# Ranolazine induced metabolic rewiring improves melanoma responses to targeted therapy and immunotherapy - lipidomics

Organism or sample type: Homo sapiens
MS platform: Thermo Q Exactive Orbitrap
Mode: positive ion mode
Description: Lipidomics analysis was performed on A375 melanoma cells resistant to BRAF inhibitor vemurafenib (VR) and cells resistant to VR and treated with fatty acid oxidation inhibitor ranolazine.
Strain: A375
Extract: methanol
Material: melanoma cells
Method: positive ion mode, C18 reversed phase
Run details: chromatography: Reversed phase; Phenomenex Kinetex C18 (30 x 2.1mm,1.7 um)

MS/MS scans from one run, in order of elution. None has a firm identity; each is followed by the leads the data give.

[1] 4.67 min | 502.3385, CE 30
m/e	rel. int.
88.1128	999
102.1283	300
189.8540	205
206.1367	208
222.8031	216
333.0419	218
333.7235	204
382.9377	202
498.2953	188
Low-mass fragments fit 102.1283 C6H16N+, 88.1128 C5H14N+. Formula candidates: C26H48NO8+ 0.15. The spectrum may be mixed.

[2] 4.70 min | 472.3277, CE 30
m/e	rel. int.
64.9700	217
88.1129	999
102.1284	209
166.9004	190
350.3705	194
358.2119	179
Low-mass fragments fit 102.1284 C6H16N+, 88.1129 C5H14N+. The spectrum may be mixed.

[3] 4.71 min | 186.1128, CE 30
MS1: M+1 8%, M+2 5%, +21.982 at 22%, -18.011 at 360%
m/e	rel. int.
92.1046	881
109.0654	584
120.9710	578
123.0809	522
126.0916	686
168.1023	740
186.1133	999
Ion C9H16NO3+, likely [M+H]+ of C9H15NO3; structure open. (p = 0.74).
Peak formulas, by exact mass: 186.1133 precursor | 168.1023 C9H14NO2+ (H2O lost) | 126.0916 C7H12NO+ (C2H4O2 lost) | 123.0809 C8H11O+ (CH5NO2 lost) | 109.0654 C7H9O+ (C2H7NO2 lost)
Possible structures for C9H15NO3 [M+H]+ (probability): 0.38 Ecgonine, CN1C2CCC1C(C(=O)O)C(O)C2 | 0.62 other
